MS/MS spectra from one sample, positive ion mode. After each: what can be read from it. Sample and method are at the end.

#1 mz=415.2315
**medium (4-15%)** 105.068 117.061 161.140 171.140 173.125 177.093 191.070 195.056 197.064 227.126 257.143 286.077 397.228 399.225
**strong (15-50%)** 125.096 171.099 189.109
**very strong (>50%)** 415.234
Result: Ion formula probably C21H35O8+. Possibly formed in the source. Observed at 4.3 min.

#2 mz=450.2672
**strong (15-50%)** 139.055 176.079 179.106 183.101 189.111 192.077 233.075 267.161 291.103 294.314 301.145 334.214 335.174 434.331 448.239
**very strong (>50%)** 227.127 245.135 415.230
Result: The ion is C21H40NO9+. This scan alone may not settle the call. Observed at 4.3 min.

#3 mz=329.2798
**weak (<4%)** 113.062 123.043 169.160 194.125 216.975 282.206
**medium (4-15%)** 156.106 227.220 269.117 291.205 292.207
**strong (15-50%)** 329.281 [C18H37N2O3+ (precursor)]
**very strong (>50%)** 226.217 [C14H28NO+]
Result: Ion C18H37N2O3+, likely [M+H]+ of C18H36N2O3; structure open. This scan alone may not settle the call. Estimated probability 0.75. Observed at 4.3 min.

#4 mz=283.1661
**weak (<4%)** 109.099 148.084 149.058 [C9H9O2+] 217.198 249.180
**medium (4-15%)** 107.082 108.050 133.064 [C9H9O+] 135.076 147.117 [C11H15+] 199.171 247.084 247.248 260.088 265.149
**strong (15-50%)** 189.125
**very strong (>50%)** 107.048 [C7H7O+] 283.167 [C19H23O2+ (precursor)]
Result: Ion C19H23O2+, likely [M+H]+ of C19H22O2; structure open. This scan alone may not settle the call. Estimated probability 0.77. Observed at 4.3 min.
Candidates for C19H22O2 [M+H]+, with the chance of each: 4-[1-(4-hydroxyphenyl)-3-methylcyclohexyl]phenol, CC1CCCC(c2ccc(O)cc2)(c2ccc(O)cc2)C1: 0.07; 4-[1-(4-hydroxyphenyl)-4-methylcyclohexyl]phenol, CC1CCC(c2ccc(O)cc2)(c2ccc(O)cc2)CC1: 0.03; not listed: 0.90

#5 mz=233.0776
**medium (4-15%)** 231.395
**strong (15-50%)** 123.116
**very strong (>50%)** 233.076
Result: Ion formula probably C11H14NaO4+. This scan alone may not settle the call. Observed at 4.4 min.

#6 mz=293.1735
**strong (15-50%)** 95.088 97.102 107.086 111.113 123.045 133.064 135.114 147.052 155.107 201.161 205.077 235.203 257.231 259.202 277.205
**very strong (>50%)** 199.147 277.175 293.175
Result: Ion formula probably C17H25O4+. This scan alone may not settle the call. Observed at 4.4 min.

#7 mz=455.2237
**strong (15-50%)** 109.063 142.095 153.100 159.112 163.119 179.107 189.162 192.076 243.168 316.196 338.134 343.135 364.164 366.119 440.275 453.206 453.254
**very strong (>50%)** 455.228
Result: Ion formula probably C21H36NaO9+. Another ion of the same compound would help confirm this. Observed at 4.4 min.

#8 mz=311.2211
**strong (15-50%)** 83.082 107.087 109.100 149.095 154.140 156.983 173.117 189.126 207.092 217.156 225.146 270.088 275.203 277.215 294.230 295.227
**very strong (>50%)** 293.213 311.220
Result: Ion C18H31O4+, likely [M+H]+ of C18H30O4; structure open. Much of the strong signal is not assigned to this ion. Observed at 4.4 min.

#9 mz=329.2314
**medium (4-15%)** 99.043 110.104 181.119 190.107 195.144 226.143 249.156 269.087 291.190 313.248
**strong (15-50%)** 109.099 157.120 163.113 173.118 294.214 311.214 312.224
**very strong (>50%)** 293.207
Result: Ion formula probably C18H33O5+. Much of the strong signal is not assigned to this ion. Observed at 4.4 min.

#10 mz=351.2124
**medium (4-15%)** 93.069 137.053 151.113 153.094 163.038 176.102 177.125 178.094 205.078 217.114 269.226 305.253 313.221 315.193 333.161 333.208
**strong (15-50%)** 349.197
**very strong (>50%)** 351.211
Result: Ion formula probably C18H32NaO5+. Another ion of the same compound would help confirm this. Observed at 4.4 min.

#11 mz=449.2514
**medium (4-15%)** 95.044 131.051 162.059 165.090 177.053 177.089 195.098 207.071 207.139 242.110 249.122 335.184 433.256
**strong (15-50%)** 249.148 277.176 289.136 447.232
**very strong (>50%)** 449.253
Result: Unknown. Observed at 4.4 min.

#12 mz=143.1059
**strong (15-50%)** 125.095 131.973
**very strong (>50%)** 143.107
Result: Ion C8H15O2+, likely [M+H]+ of C8H14O2; structure open. Observed at 4.4 min.

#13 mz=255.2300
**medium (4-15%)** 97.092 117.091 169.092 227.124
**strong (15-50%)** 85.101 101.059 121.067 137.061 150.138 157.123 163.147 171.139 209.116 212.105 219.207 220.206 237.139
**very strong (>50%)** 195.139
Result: The ion is C16H31O2+. This scan alone may not settle the call. Much of the strong signal is not assigned to this ion. Observed at 4.5 min.

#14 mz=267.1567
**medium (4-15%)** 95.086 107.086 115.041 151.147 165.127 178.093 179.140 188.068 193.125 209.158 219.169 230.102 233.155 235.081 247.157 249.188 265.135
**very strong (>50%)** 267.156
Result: Ion formula probably C13H24NaO4+. This scan alone may not settle the call. Observed at 4.5 min.

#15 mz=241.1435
**medium (4-15%)** 119.087 121.096 210.119
**strong (15-50%)** 84.087 163.072 163.112 [C11H15O+] 177.136 200.204 207.131 228.120
**very strong (>50%)** 227.129 [C12H19O4+]
Result: Ion formula probably C13H21O4+. Estimated probability 0.50. Observed at 4.5 min.
Candidates for C13H20O4 [M+H]+, with the chance of each: CC(=O)OC12CCCC1C1(O)C(O)CCCC21: 0.14; not listed: 0.86

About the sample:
Species: Homo sapiens
Instrument: maXis
Preparation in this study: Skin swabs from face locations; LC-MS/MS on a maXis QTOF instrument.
Material: facial skin swab
Treatment: Colgate facial cleanser
Time: day 1, 0 hours after first use
Title: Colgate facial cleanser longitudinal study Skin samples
